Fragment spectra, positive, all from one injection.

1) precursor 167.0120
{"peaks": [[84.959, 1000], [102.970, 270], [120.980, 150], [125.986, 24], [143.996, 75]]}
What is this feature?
Reads as inorganic or metal-containing ion. Confidence 0.80. RT 1.4 min.

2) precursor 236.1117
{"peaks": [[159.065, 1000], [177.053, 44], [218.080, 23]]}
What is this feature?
[M+NH4]+ of C9H14O6, probably triacetin, CC(=O)OCC(COC(C)=O)OC(C)=O. Confidence 0.80. RT 1.4 min.
Peaks: 159.065 C7H11O4+ (C2H7NO2 lost)
Chance of each structure for C9H14O6 [M+NH4]+: triacetin, CC(=O)OCC(COC(C)=O)OC(C)=O (0.80); 1,1-diacetyloxypropan-2-yl acetate, CC(=O)OC(C)C(OC(C)=O)OC(C)=O (0.04); none of these (0.16)

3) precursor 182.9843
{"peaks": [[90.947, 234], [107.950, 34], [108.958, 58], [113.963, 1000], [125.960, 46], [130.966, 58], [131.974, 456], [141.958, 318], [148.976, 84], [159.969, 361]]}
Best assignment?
Reads as inorganic or metal-containing ion. Confidence 0.80. RT 1.5 min.

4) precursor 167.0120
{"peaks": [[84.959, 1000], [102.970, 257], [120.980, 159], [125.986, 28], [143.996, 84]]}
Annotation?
Reads as inorganic or metal-containing ion. Confidence 0.80. RT 1.5 min.

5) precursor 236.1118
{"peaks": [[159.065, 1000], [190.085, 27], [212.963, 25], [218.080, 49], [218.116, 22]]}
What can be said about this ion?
[M+NH4]+ of C9H14O6, probably triacetin, CC(=O)OCC(COC(C)=O)OC(C)=O. Confidence 0.81. RT 1.5 min.
Peaks: 159.065 C7H11O4+ (C2H7NO2 lost)
Chance of each structure for C9H14O6 [M+NH4]+: triacetin, CC(=O)OCC(COC(C)=O)OC(C)=O (0.81); 1,1-diacetyloxypropan-2-yl acetate, CC(=O)OC(C)C(OC(C)=O)OC(C)=O (0.04); none of these (0.15)

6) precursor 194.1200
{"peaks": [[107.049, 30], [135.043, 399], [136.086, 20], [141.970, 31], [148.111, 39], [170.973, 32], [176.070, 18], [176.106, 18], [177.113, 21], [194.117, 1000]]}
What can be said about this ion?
No annotation. RT 1.5 min.

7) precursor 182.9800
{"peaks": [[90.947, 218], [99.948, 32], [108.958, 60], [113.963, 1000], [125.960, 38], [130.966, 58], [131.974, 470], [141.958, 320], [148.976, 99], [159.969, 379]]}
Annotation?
Reads as inorganic or metal-containing ion. Confidence 0.80. RT 1.5 min.

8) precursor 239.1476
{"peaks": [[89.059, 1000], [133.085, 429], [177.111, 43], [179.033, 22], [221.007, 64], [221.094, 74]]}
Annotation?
[M+H]+ of C10H22O6, probably pentaethylene glycol, OCCOCCOCCOCCOCCO. Class: Organooxygen compounds. Confidence 0.83. RT 1.6 min.
Peaks: 89.059 C4H9O2+ (*CCOCCO); 133.085 C6H13O3+ (*CCOCCOCCO); 177.111 C8H17O4+ (*CCOCCOCCOCCO)
Chance of each structure for C10H22O6 [M+H]+: pentaethylene glycol, OCCOCCOCCOCCOCCO (0.83); none of these (0.17)

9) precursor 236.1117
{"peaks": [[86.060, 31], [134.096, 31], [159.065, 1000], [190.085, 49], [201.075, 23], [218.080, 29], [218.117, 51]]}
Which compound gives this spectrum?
[M+NH4]+ of C9H14O6, probably triacetin, CC(=O)OCC(COC(C)=O)OC(C)=O. Confidence 0.81. RT 1.6 min.
Peaks: 159.065 C7H11O4+ (C2H7NO2 lost)
Chance of each structure for C9H14O6 [M+NH4]+: triacetin, CC(=O)OCC(COC(C)=O)OC(C)=O (0.81); 1,1-diacetyloxypropan-2-yl acetate, CC(=O)OC(C)C(OC(C)=O)OC(C)=O (0.04); none of these (0.15)

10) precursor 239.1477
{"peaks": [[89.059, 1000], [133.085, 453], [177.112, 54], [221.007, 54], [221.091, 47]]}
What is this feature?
[M+H]+ of C10H22O6, probably pentaethylene glycol, OCCOCCOCCOCCOCCO. Confidence 0.84. RT 1.7 min.
Peaks: 89.059 C4H9O2+ (*CCOCCO); 133.085 C6H13O3+ (*CCOCCOCCO); 177.112 C8H17O4+ (*CCOCCOCCOCCO)
Chance of each structure for C10H22O6 [M+H]+: pentaethylene glycol, OCCOCCOCCOCCOCCO (0.84); none of these (0.16)

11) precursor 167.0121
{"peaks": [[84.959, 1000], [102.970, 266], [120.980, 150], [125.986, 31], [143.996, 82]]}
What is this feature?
Reads as inorganic or metal-containing ion. Confidence 0.80. RT 1.7 min.

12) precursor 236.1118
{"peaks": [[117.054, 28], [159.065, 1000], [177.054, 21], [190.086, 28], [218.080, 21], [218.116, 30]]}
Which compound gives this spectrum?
[M+NH4]+ of C9H14O6, probably triacetin, CC(=O)OCC(COC(C)=O)OC(C)=O. Confidence 0.81. RT 1.7 min.
Peaks: 159.065 C7H11O4+ (C2H7NO2 lost)
Chance of each structure for C9H14O6 [M+NH4]+: triacetin, CC(=O)OCC(COC(C)=O)OC(C)=O (0.81); 1,1-diacetyloxypropan-2-yl acetate, CC(=O)OC(C)C(OC(C)=O)OC(C)=O (0.04); none of these (0.15)

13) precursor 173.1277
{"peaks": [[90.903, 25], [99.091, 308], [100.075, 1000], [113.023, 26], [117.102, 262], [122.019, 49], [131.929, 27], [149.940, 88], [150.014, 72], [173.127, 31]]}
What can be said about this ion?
[M+H]+ of C8H16N2O2; best candidate, uncertain: N-[2-(propanoylamino)ethyl]propanamide, CCC(=O)NCCNC(=O)CC. Class: Carboxylic acids and derivatives. Confidence 0.51. RT 1.7 min.
Peaks: 99.091 C5H11N2+ (C3H6O2 lost); 100.075 C5H10NO+ (C3H7NO lost); 117.102 C5H13N2O+ (C3H4O lost); 173.127 C8H17N2O2+ (precursor)
Chance of each structure for C8H16N2O2 [M+H]+: N-[2-(propanoylamino)ethyl]propanamide, CCC(=O)NCCNC(=O)CC (0.51); none of these (0.49)

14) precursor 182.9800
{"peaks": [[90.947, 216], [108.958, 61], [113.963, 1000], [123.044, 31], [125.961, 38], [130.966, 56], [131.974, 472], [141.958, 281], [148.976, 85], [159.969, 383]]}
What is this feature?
Reads as inorganic or metal-containing ion. Confidence 0.80. RT 1.7 min.

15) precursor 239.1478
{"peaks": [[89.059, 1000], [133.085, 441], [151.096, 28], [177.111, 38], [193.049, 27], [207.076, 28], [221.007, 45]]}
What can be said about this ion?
[M+H]+ of C10H22O6, probably pentaethylene glycol, OCCOCCOCCOCCOCCO. Confidence 0.84. RT 1.7 min.
Peaks: 89.059 C4H9O2+ (*CCOCCO); 133.085 C6H13O3+ (*CCOCCOCCO)
Chance of each structure for C10H22O6 [M+H]+: pentaethylene glycol, OCCOCCOCCOCCOCCO (0.84); none of these (0.16)

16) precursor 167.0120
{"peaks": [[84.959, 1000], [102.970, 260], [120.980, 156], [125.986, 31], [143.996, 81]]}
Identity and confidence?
Reads as inorganic or metal-containing ion. Confidence 0.80. RT 1.8 min.

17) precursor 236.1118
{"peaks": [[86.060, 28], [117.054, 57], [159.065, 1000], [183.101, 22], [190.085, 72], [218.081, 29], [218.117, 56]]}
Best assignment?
[M+NH4]+ of C9H14O6, probably triacetin, CC(=O)OCC(COC(C)=O)OC(C)=O. Confidence 0.81. RT 1.8 min.
Peaks: 117.054 C5H9O3+; 159.065 C7H11O4+ (C2H7NO2 lost)
Chance of each structure for C9H14O6 [M+NH4]+: triacetin, CC(=O)OCC(COC(C)=O)OC(C)=O (0.81); 1,1-diacetyloxypropan-2-yl acetate, CC(=O)OC(C)C(OC(C)=O)OC(C)=O (0.04); none of these (0.15)

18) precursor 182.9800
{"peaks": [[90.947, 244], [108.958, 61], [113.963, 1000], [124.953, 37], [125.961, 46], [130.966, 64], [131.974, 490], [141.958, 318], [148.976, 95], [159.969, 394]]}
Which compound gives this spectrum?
Reads as inorganic or metal-containing ion. Confidence 0.80. RT 1.8 min.

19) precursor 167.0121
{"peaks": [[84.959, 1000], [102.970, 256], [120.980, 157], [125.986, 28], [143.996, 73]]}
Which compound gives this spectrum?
Reads as inorganic or metal-containing ion. Confidence 0.80. RT 1.8 min.

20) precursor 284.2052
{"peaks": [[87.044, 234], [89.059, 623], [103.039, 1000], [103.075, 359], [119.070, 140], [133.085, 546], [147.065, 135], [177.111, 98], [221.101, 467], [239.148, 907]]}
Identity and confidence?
Likely formula C12H26O6 ([M+NH4]+, ion C12H30NO6+). Confidence 0.89. RT 1.9 min.
Peaks: 87.044 C4H7O2+; 89.059 C4H9O2+; 103.039 C4H7O3+; 103.075 C5H11O2+; 119.070 C5H11O3+; 133.085 C6H13O3+; 147.065 C6H11O4+; 239.148 C10H23O6+ (C2H7N lost)

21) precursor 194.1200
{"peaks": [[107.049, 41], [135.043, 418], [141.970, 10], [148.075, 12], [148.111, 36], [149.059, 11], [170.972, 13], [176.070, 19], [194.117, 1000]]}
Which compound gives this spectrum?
No confident match or formula. RT 1.9 min.

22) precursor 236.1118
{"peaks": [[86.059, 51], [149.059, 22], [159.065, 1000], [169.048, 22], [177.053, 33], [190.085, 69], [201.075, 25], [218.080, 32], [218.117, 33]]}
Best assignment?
[M+NH4]+ of C9H14O6, probably triacetin, CC(=O)OCC(COC(C)=O)OC(C)=O. Confidence 0.79. RT 1.9 min.
Peaks: 159.065 C7H11O4+ (C2H7NO2 lost)
Chance of each structure for C9H14O6 [M+NH4]+: triacetin, CC(=O)OCC(COC(C)=O)OC(C)=O (0.79); 1,1-diacetyloxypropan-2-yl acetate, CC(=O)OC(C)C(OC(C)=O)OC(C)=O (0.04); none of these (0.17)

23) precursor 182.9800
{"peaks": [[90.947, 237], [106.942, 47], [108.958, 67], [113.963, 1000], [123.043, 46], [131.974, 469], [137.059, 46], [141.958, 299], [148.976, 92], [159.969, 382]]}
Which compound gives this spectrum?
Reads as inorganic or metal-containing ion. Confidence 0.80. RT 1.9 min.

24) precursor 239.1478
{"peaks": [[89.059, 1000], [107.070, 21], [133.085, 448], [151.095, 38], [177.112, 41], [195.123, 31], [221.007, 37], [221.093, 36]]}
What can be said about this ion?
[M+H]+ of C10H22O6, probably pentaethylene glycol, OCCOCCOCCOCCOCCO. Confidence 0.89. RT 1.9 min.
Peaks: 89.059 C4H9O2+ (*CCOCCO); 133.085 C6H13O3+ (*CCOCCOCCO); 177.112 C8H17O4+ (*CCOCCOCCOCCO)
Chance of each structure for C10H22O6 [M+H]+: pentaethylene glycol, OCCOCCOCCOCCOCCO (0.89); none of these (0.11)

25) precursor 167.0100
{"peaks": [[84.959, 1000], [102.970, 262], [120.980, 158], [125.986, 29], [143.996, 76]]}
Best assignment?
Reads as calcium adduct ion (CaC3H8N2O2Na+). Confidence 0.86. RT 1.9 min.

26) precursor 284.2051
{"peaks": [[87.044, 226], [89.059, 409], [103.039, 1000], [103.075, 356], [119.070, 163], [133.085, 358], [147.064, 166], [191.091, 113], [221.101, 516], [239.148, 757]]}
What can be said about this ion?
Ion formula probably C12H30NO6+. Confidence 0.59. RT 1.9 min.
Peaks: 87.044 C4H7O2+; 89.059 C4H9O2+; 103.039 C4H7O3+; 103.075 C5H11O2+; 119.070 C5H11O3+; 133.085 C6H13O3+; 147.064 C6H11O4+; 239.148 C10H23O6+ (C2H7N lost)

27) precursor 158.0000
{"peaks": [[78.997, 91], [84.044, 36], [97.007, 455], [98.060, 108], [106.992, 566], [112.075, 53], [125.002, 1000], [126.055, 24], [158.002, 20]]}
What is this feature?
No annotation. RT 1.9 min.

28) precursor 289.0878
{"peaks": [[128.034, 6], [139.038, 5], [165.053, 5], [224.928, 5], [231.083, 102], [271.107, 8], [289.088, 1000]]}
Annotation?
Ion formula probably C10H18NaO8+. Confidence 0.65. RT 2.0 min.
Peaks: 139.038 C7H7O3+; 165.053 C9H9O3+; 231.083 C8H16NaO6+ (C2H2O2 lost); 289.088 C10H18NaO8+ (precursor)

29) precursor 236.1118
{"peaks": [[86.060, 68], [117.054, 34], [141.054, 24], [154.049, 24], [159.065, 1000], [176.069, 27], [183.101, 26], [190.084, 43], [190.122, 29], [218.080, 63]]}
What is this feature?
[M+NH4]+ of C9H14O6, probably triacetin, CC(=O)OCC(COC(C)=O)OC(C)=O. Confidence 0.80. RT 2.0 min.
Peaks: 159.065 C7H11O4+ (C2H7NO2 lost)
Chance of each structure for C9H14O6 [M+NH4]+: triacetin, CC(=O)OCC(COC(C)=O)OC(C)=O (0.80); 1,1-diacetyloxypropan-2-yl acetate, CC(=O)OC(C)C(OC(C)=O)OC(C)=O (0.04); none of these (0.16)

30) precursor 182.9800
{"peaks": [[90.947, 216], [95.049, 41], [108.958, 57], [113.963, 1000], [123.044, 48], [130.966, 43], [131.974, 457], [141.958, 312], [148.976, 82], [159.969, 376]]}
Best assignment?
Reads as inorganic or metal-containing ion. Confidence 0.80. RT 2.0 min.

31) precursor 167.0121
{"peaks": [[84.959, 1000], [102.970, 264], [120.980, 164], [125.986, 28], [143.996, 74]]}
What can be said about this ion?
Reads as inorganic or metal-containing ion. Confidence 0.80. RT 2.0 min.

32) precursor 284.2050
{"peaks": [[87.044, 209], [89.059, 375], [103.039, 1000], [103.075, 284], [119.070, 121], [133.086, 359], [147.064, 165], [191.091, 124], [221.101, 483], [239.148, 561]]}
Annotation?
Ion formula probably C12H30NO6+. Confidence 0.59. RT 2.0 min.
Peaks: 87.044 C4H7O2+; 89.059 C4H9O2+; 103.039 C4H7O3+; 103.075 C5H11O2+; 119.070 C5H11O3+; 133.086 C6H13O3+; 147.064 C6H11O4+; 239.148 C10H23O6+ (C2H7N lost)

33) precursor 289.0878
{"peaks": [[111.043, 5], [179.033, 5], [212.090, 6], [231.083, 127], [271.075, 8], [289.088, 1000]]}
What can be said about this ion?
Ion formula probably C10H18NaO8+. Confidence 0.75. RT 2.0 min.
Peaks: 111.043 C6H7O2+; 179.033 C9H7O4+; 231.083 C8H16NaO6+ (C2H2O2 lost); 289.088 C10H18NaO8+ (precursor)
Chance of each structure for C10H18O8 [M+Na]+: COC1OC(COCC(=O)O)C(OC)C(O)C1O (0.05); COCC1OC(OC)C(OCC(=O)O)C(O)C1O (0.05); none of these (0.90)

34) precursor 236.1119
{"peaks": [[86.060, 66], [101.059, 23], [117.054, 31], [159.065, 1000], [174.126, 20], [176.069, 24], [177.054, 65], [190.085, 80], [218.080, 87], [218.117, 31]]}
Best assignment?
[M+NH4]+ of C9H14O6, probably triacetin, CC(=O)OCC(COC(C)=O)OC(C)=O. Confidence 0.79. RT 2.1 min.
Peaks: 159.065 C7H11O4+ (C2H7NO2 lost)
Chance of each structure for C9H14O6 [M+NH4]+: triacetin, CC(=O)OCC(COC(C)=O)OC(C)=O (0.79); 1,1-diacetyloxypropan-2-yl acetate, CC(=O)OC(C)C(OC(C)=O)OC(C)=O (0.04); none of these (0.17)

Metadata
Source given for the study: environmental samples
Mass spectrometer: Q Exactive
Preparation in this study: Soil water solid phase extraction (PPL), eluted with methanol; reverse phase C18 LC-MS/MS, Q Exactive, positive electrospray.
This injection: extract: solid phase extraction (PPL), methanol; method: C18 reverse phase, positive mode, Q Exactive; material: soil dissolved organic matter
Title: Soil DOM
